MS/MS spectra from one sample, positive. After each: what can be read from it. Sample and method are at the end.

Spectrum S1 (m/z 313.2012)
55.055:16[C4H7+] 67.055:30[C5H7+] 69.070:11[C5H9+] 79.054:19[C6H7+] 81.070:35[C6H9+] 83.086:30[C6H11+] 91.054:12[C7H7+] 93.070:25[C7H9+] 95.086:17[C7H11+] 97.101:67[C7H13+] 107.086:24[C8H11+] 109.101:17[C8H13+] 111.080:14[C7H11O+] 119.086:11[C9H11+] 121.101:30[C9H13+] 123.117:11[C9H15+] 125.096:90[C8H13O+] 135.117:13[C10H15+] 137.060:15[C8H9O2+] 137.096:15[C9H13O+] 139.112:13[C9H15O+] 143.107:15[C8H15O2+] 147.117:13[C11H15+] 149.060:32[C9H9O2+] 149.133:11[C11H17+] 151.112:11[C10H15O+] 160.039:30 166.123:100 167.086:15[C13H11+] 167.126:12 171.102:28[C9H15O3+] 189.112:78[C9H17O4+] 277.180:20[C17H25O3+ loss of 2 H2O] 277.216:38 279.195:14 295.227:17
-> Best ion formula, uncertain: C17H29O5+. (p = 0.88). RT = 263 s

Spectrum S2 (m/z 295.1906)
67.055:12[C5H7+] 69.070:10[C5H9+] 71.086:6[C5H11+] 79.054:6[C6H7+] 81.070:28[C6H9+] 83.086:6[C6H11+] 90.977:23 93.070:8[C7H9+] 95.086:21[C7H11+] 97.101:6[C7H13+] 99.081:9[C6H11O+] 107.086:15[C8H11+] 109.101:16[C8H13+] 119.086:6[C9H11+] 121.102:11[C9H13+] 123.081:8[C8H11O+] 125.060:12[C7H9O2+] 125.096:20[C8H13O+] 127.112:7[C8H15O+] 133.101:6[C10H13+] 135.117:12[C10H15+] 137.060:9[C8H9O2+] 143.107:7[C8H15O2+] 154.123:100 155.126:9 158.964:10 163.112:6[C11H15O+] 171.138:25[C10H19O2+] 172.141:8 180.139:13 209.118:32[C12H17O3+ loss of C5H10O] 210.121:7 277.180:7[C17H25O3+ loss of H2O] 277.216:11 278.210:7 295.189:8[C17H27O4+ precursor]
-> Best ion formula, uncertain: C17H27O4+. (p = 0.78). RT = 264 s

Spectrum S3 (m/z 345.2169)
67.055:22[C5H7+] 79.054:15[C6H7+] 81.070:29[C6H9+] 93.070:31[C7H9+] 95.085:34[C7H11+] 105.070:13[C8H9+] 107.086:29[C8H11+] 109.101:17[C8H13+] 119.086:15[C9H11+] 121.101:46[C9H13+] 131.086:16[C10H11+] 133.102:20[C10H13+] 135.117:37[C10H15+] 145.101:14[C11H13+] 147.117:15[C11H15+] 149.096:16[C10H13O+] 159.117:13[C12H15+] 163.111:13[C11H15O+] 166.123:42[C10H16NO+] 174.092:12[C11H12NO+] 175.112:16[C12H15O+] 192.102:84[C11H14NO2+] 193.105:11 193.123:14[C12H17O2+] 227.179:11[C17H23+] 245.190:16[C17H25O+] 255.174:22[C18H23O+ loss of C2H6N2O2] 263.201:36[C17H27O2+ loss of C3H2N2O] 264.204:15 273.185:74[C18H25O2+ loss of C2H4N2O] 274.188:28 291.196:100[C18H27O3+ loss of C2H2N2] 292.199:40 309.206:39 310.210:14 345.218:22[C20H29N2O3+ precursor]
-> Likely formula C20H28N2O3 ([M+H]+, ion C20H29N2O3+). This scan alone may not settle the call. (p = 0.78). RT = 264 s

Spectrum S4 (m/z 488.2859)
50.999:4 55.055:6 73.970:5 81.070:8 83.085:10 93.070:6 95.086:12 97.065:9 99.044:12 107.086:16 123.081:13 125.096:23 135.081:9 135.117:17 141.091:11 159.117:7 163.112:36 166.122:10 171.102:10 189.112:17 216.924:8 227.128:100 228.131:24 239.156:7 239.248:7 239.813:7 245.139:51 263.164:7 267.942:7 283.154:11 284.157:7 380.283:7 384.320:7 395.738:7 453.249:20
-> Precursor loses H2O + NH3 to 453.249. Tentative formulas, best first: C24H42NO9+, score 0.84. If right, neutral C24H38O9, [M+NH4]+. Assuming C24H42NO9+: peaks explained: 453.249 C24H37O8+, 283.154 C15H23O5+, 263.164 C16H23O3+, 245.139 C12H21O5+, 227.128 C12H19O4+, 189.112 C9H17O4+, 171.102 C9H15O3+, 166.122 C10H16NO+, 163.112 C11H15O+, 159.117 C12H15+, 141.091 C8H13O2+, 135.117 C10H15+, 135.081 C9H11O+, 125.096 C8H13O+, 123.081 C8H11O+, 107.086 C8H11+, 99.044 C5H7O2+, 97.065 C6H9O+, 95.086 C7H11+, 93.070 C7H9+, 83.085 C6H11+, 81.070 C6H9+, 55.055 C4H7+. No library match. RT = 265 s

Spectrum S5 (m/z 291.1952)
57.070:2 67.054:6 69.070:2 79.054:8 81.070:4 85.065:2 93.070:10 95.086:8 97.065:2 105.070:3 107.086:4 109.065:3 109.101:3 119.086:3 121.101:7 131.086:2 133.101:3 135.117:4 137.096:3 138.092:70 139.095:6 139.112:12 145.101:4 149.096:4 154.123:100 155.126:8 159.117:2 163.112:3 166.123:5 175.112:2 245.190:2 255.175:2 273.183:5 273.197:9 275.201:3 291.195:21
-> The ion is C18H27O3+. This scan alone may not settle the call. Much of the strong signal is not assigned to this ion. RT = 266 s

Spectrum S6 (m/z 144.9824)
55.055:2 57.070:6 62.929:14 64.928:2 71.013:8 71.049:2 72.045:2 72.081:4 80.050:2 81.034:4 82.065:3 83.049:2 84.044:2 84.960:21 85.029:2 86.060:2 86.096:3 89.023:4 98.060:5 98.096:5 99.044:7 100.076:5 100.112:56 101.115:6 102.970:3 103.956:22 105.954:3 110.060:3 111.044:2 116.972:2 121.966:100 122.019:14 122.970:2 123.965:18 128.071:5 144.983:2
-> Likely inorganic or metal-containing ion. This scan alone may not settle the call. (p = 0.78). RT = 268 s

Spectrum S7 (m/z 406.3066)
72.081:2 81.070:3 89.060:3 93.070:2 95.086:3 97.065:2 99.044:2 105.070:3 106.073:2 107.086:2 109.101:3 114.091:7[C6H12NO+] 123.081:2 131.118:2 138.128:2 147.117:3 153.091:2 154.123:6[C9H16NO+] 155.107:2 166.123:36[C10H16NO+] 167.126:3 201.164:2 208.134:100[C12H18NO2+] 209.118:2 209.137:14 215.180:2 309.258:2 327.269:3 343.238:2 355.263:5 361.225:2 361.249:81[C21H33N2O3+ loss of C2H7N] 362.252:17 363.255:2 373.274:4 391.284:1
-> Best ion formula, uncertain: C23H40N3O3+. (p = 0.67). RT = 269 s

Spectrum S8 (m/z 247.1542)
57.070:19[C4H9+] 71.013:23[C3H3O2+] 89.023:100[C3H5O3+] 90.027:3 94.065:3 124.087:23 125.090:2 145.086:9[C7H13O3+]
-> [M+H]+ of C12H22O5; best candidate, uncertain: dibutyl (s)-malate, CCCCOC(=O)CC(O)C(=O)OCCCC. (p = 0.67). RT = 270 s.
Possible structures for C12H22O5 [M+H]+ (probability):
- dibutyl (s)-malate, CCCCOC(=O)CC(O)C(=O)OCCCC 0.67
- something else 0.33

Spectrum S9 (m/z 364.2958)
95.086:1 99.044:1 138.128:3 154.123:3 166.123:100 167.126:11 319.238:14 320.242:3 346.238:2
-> Precursor loses C2H7N to 319.238. Tentative formulas, best first: C21H38N3O2+, score 0.78. If right, neutral C21H37N3O2, [M+H]+. Assuming C21H38N3O2+: main product ions: 319.238 C19H31N2O2+, 166.123 C10H16NO+. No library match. RT = 270 s

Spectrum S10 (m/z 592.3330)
55.055:11[C4H7+] 67.055:4[C5H7+] 69.034:4[C4H5O+] 69.070:6[C5H9+] 79.055:5[C6H7+] 83.086:15[C6H11+] 95.085:5[C7H11+] 97.101:20[C7H13+] 107.086:9[C8H11+] 111.081:9[C7H11O+] 125.060:4[C7H9O2+] 125.096:35[C8H13O+] 135.081:7[C9H11O+] 143.071:11[C7H11O3+] 143.107:9[C8H15O2+] 153.091:5[C9H13O2+] 157.086:8[C8H13O3+] 171.102:9[C9H15O3+] 175.097:7[C8H15O4+] 189.113:26[C9H17O4+] 199.097:13[C10H15O4+] 207.874:4 213.113:29[C11H17O4+] 227.128:100[C12H19O4+] 228.131:11 245.139:11[C12H21O5+] 277.168:4 369.191:9[C19H29O7+] 387.202:26[C19H31O8+] 397.222:13[C21H33O7+] 401.216:8[C20H33O8+] 415.232:10[C21H35O8+] 487.407:5 539.288:5[C28H43O10+ loss of 2 H2O + NH3] 559.123:5 581.528:5
-> Best ion formula, uncertain: C28H50NO12+. RT = 271 s

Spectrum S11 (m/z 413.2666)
64.978:3 69.070:5[C5H9+] 71.086:3[C5H11+] 76.914:2 83.086:4[C6H11+] 89.060:5 90.977:6 95.086:4[C7H11+] 97.065:9[C6H9O+] 97.101:3[C7H13+] 107.086:3[C8H11+] 109.065:5[C7H9O+] 109.101:5[C8H13+] 113.060:3[C6H9O2+] 119.086:30[C9H11+] 125.060:3[C7H9O2+] 125.096:7[C8H13O+] 133.102:4[C10H13+] 135.081:3[C9H11O+] 141.091:3[C8H13O2+] 149.096:3[C10H13O+] 165.091:3[C10H13O2+] 169.016:3 209.118:6[C12H17O3+] 221.117:3[C13H17O3+] 258.147:3 259.150:5 314.250:3 342.100:3 413.266:100[C24H38NaO4+ precursor]
-> Best ion formula, uncertain: C24H38NaO4+. (p = 0.60). RT = 271 s

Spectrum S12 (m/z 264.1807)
55.055:2 57.070:11[C4H9+] 67.055:2 71.013:15[C3H3O2+] 81.070:3 89.023:100[C3H5O3+] 91.888:2 93.070:2 95.049:2 95.086:3 99.044:2 101.060:4[C5H9O2+] 107.086:3 109.065:3 111.081:2 119.086:2 122.072:2 123.081:2 128.954:3 135.081:22[C9H11O+] 136.084:2 137.096:2 145.086:26[C7H13O3+] 146.090:2 147.081:2 149.097:2 154.123:2 165.092:4[C10H13O2+ loss of C2H13NO3] 183.102:5[C10H15O3+ loss of C2H11NO2] 187.112:5 191.092:2 205.123:6 229.123:2 232.135:2 247.133:8 247.155:3
-> [M+NH4]+ of C12H22O5; best candidate, uncertain: dibutyl (s)-malate, CCCCOC(=O)CC(O)C(=O)OCCCC. (p = 0.70). RT = 272 s.
Possible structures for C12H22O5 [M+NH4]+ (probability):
- dibutyl (s)-malate, CCCCOC(=O)CC(O)C(=O)OCCCC 0.70
- something else 0.30

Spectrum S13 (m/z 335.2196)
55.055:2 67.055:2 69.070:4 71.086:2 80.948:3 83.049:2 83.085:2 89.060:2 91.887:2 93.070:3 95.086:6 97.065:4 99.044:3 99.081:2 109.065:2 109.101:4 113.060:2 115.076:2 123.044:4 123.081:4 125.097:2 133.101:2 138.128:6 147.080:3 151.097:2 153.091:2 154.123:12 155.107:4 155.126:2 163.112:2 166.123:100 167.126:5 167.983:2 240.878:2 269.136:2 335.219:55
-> Best ion formula, uncertain: C18H32NaO4+. This scan alone may not settle the call. Much of the strong signal is not assigned to this ion. RT = 272 s

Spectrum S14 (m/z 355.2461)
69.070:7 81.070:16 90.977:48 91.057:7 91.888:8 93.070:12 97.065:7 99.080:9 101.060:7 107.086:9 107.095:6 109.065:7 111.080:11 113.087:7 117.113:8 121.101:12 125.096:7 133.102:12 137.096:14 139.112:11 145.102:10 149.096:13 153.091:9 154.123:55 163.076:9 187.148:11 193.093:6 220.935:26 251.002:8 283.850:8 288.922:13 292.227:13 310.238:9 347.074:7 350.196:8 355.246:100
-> Best ion formula, uncertain: C18H36NaO5+. This ion alone may not settle the call. RT = 272 s

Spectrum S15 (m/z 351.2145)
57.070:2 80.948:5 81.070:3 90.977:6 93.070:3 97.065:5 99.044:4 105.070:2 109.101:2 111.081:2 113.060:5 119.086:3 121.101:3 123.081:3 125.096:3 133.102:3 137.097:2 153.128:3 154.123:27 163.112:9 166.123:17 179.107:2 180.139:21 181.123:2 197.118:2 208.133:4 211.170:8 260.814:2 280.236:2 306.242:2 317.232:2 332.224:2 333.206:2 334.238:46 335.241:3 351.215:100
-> Best ion formula, uncertain: C18H32NaO5+. This scan alone may not settle the call. Much of the strong signal is not assigned to this ion. RT = 274 s

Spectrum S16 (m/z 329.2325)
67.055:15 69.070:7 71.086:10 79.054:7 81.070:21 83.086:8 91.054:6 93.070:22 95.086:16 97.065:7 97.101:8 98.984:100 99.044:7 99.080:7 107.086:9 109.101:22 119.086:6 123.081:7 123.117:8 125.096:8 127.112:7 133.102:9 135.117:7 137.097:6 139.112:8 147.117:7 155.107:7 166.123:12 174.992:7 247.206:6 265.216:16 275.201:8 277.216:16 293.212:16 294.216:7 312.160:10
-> The ion is C18H33O5+. RT = 274 s

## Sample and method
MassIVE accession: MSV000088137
